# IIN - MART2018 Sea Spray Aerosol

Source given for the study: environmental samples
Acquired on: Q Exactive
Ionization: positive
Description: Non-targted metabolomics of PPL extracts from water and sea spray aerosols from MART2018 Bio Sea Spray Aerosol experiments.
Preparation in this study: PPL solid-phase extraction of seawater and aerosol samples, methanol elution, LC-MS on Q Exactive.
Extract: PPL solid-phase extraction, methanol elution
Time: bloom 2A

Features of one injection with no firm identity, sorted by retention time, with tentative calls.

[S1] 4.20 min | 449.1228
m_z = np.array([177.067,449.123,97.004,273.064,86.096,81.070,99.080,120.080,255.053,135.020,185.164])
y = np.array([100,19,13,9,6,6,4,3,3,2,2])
annotation = ["C7H14O3P+","C15H32O9P3+ precursor","CH6O3P+","C8H19O6P2+ loss of C7H13O3P","","C6H9+","C6H11O+","","","",""]
Which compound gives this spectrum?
Tentatively CCC1(COP(C)(=O)OCC2(CC)COP(C)(=O)OC2)COP(C)(=O)OC1 (C15H31O9P3, [M+H]+). Likely class: Organic phosphonic acids and derivatives.
Possible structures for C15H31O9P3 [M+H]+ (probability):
CCC1(COP(C)(=O)OCC2(CC)COP(C)(=O)OC2)COP(C)(=O)OC1, p=0.67
other, p=0.33

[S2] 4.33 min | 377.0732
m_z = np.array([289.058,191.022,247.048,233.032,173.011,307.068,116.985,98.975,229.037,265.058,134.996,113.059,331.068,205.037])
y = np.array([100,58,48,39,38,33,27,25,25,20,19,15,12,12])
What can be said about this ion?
Likely metal adduct ion.

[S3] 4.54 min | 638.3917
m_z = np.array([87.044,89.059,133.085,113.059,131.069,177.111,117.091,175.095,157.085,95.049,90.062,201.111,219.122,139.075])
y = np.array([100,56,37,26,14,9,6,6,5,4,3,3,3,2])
annotation = ["C4H7O2+","C4H9O2+","C6H13O3+","C6H9O2+","C6H11O3+","C8H17O4+","C6H13O2+","C8H15O4+","C8H13O3+","","","","",""]
What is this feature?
Best ion formula, uncertain: C27H60NO15+.

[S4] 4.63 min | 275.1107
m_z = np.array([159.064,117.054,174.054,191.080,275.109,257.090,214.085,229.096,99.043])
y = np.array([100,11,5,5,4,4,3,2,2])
annotation = ["C7H11O4+ loss of C5H8O3","C5H9O3+ loss of C7H10O4","","","C12H19O7+ precursor","","","",""]
What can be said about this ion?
Best ion formula, uncertain: C12H19O7+.
Possible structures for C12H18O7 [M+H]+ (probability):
2,3-diacetyloxypropyl 4-oxopentanoate, CC(=O)CCC(=O)OCC(COC(C)=O)OC(C)=O, p=0.17
CC(=O)CCC(=O)OC(COC(C)=O)COC(C)=O (in silico), p=0.09
other, p=0.74

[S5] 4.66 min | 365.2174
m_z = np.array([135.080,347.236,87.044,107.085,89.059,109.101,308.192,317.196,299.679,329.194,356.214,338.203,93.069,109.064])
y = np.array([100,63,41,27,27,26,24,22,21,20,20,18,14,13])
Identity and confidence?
Low-mass fragments fit 135.080 C9H11O+, 109.101 C8H13+, 109.064 C7H9O+, 107.085 C8H11+, 93.069 C7H9+, 89.059 C4H9O2+, 87.044 C4H7O2+. Possible markers: 89.059 (polyethylene glycol unit).

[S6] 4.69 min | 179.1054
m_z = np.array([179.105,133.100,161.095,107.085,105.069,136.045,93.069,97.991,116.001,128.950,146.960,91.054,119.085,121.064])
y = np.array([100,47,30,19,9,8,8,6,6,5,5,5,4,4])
annotation = ["C11H15O2+ precursor","C10H13+ loss of CH2O2","C11H13O+ loss of H2O","C8H11+ loss of C3H4O2","C8H9+ loss of C3H6O2","","C7H9+ loss of C4H6O2","","","","","C7H7+ loss of C4H8O2","C9H11+ loss of C2H4O2","C8H9O+ loss of C3H6O"]
What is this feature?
Ion C11H15O2+, likely [M+H]+ of C11H14O2; structure open.
Possible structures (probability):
Loliolide, CC1(C)CC(O)CC2(C)OC(=O)C=C12 as [M+H-H2O]+, p=0.19
4a,7-dimethyl-6,8a-dihydro-5H-chromen-2-one, CC1=CC2OC(=O)C=CC2(C)CC1 as [M+H]+, p=0.04
other, p=0.77

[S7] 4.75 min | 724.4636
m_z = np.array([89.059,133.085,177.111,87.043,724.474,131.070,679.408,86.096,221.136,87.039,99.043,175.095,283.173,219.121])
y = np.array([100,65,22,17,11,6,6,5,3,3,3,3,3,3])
annotation = ["C4H9O2+","C6H13O3+","C8H17O4+","C4H7O2+","","C6H11O3+","C30H63O16+ loss of C2H7N","","","","","","",""]
Which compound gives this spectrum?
Best ion formula, uncertain: C32H70NO16+.
Possible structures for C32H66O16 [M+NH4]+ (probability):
OCCOCCOCCOCCOCCOCCOCCOCCCCOCCOCCOCCOCCOCCOCCOCCO (in silico), p=0.11
CCOCCOCCOCCOCCOCCOCCOCCOCCOCCOCCOCCOCCOCCOCCOCCO, p=0.04
other, p=0.85

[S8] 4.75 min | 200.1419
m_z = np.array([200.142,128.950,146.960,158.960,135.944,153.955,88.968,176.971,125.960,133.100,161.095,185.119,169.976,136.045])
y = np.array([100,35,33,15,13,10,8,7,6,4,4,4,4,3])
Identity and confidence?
Likely inorganic or metal-containing ion.

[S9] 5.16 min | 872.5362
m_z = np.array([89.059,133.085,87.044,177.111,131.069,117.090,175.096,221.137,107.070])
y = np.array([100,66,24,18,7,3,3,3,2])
annotation = ["C4H9O2+ (piece *CCOCCO)","C6H13O3+ (piece *CCOCCOCCO)","C4H7O2+","C8H17O4+ (piece *CCOCCOCCOCCO)","C6H11O3+","","","",""]
Identity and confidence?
Likely OCCOCCOCCOCCOCCOCCOCCOCCOCCOCCOCCOCCOCCOCCOCCOCCOCCOCCOCCO (C38H78O20, [M+NH4]+). Likely class: Organooxygen compounds.
Possible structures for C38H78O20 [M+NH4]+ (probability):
OCCOCCOCCOCCOCCOCCOCCOCCOCCOCCOCCOCCOCCOCCOCCOCCOCCOCCOCCO, p=0.73
other, p=0.27

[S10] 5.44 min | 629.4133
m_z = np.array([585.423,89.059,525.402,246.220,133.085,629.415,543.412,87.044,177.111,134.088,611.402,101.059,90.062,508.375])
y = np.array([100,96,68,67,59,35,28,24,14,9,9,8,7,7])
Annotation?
Precursor loses CO2 to 585.423, C3H2O3 to 543.412. Low-mass fragments fit 133.085 C6H13O3+, 101.059 C5H9O2+, 89.059 C4H9O2+, 87.044 C4H7O2+. Possible markers: 133.085 (polyethylene glycol unit), 89.059 (polyethylene glycol unit).

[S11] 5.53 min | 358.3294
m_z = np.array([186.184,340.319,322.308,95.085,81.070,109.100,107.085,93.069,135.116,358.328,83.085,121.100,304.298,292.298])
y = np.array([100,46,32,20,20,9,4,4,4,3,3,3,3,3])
annotation = ["C11H24NO+ loss of C10H20O2","C21H42NO2+ loss of H2O","C21H40NO+ loss of 2 H2O","C7H11+","C6H9+","C8H13+","C8H11+","","","C21H44NO3+ precursor","","","",""]
What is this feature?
Ion C21H44NO3+, likely [M+H]+ of C21H43NO3; structure open.

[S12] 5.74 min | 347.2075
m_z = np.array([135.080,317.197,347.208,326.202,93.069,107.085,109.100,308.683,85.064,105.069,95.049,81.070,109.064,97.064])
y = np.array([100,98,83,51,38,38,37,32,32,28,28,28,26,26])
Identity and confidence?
Precursor loses CH2O to 317.197. Low-mass fragments fit 135.080 C9H11O+, 109.100 C8H13+, 109.064 C7H9O+, 107.085 C8H11+, 105.069 C8H9+, 97.064 C6H9O+, 95.049 C6H7O+, 93.069 C7H9+, 85.064 C5H9O+, 81.070 C6H9+.

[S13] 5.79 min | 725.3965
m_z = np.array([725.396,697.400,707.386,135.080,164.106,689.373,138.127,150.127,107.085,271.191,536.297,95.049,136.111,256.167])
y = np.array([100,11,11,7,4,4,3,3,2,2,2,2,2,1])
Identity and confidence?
Precursor loses H2O to 707.386. Candidate ion formulas, none certain: C40H57N2O10+ 0.79. The first would be C40H56N2O10 as [M+H]+. Assuming C40H57N2O10+: fragment formulas: 707.386 C40H55N2O9+, 697.400 C39H57N2O9+, 536.297 C32H42NO6+, 256.167 C17H22NO+, 164.106 C10H14NO+, 150.127 C10H16N+, 138.127 C9H16N+, 136.111 C9H14N+, 135.080 C9H11O+, 107.085 C8H11+, 95.049 C6H7O+.

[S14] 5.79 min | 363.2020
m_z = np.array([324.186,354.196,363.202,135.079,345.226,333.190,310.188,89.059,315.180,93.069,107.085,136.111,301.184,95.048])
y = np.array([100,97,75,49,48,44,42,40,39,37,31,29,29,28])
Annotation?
Low-mass fragments fit 136.111 C9H14N+, 135.079 C9H11O+, 107.085 C8H11+, 95.048 C6H7O+, 93.069 C7H9+, 89.059 C4H9O2+. Possible markers: 89.059 (polyethylene glycol unit).

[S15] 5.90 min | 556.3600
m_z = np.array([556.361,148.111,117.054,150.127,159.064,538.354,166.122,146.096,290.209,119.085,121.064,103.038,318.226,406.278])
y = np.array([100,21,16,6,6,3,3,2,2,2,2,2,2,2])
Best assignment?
Candidate ion formulas, none certain: C33H50NO6+ 0.86. Assuming C33H50NO6+: assigned ions: 318.226 C16H32NO5+, 290.209 C18H28NO2+, 166.122 C10H16NO+, 159.064 C7H11O4+, 150.127 C10H16N+, 148.111 C10H14N+, 146.096 C10H12N+, 121.064 C8H9O+, 119.085 C9H11+, 117.054 C5H9O3+, 103.038 C4H7O3+.
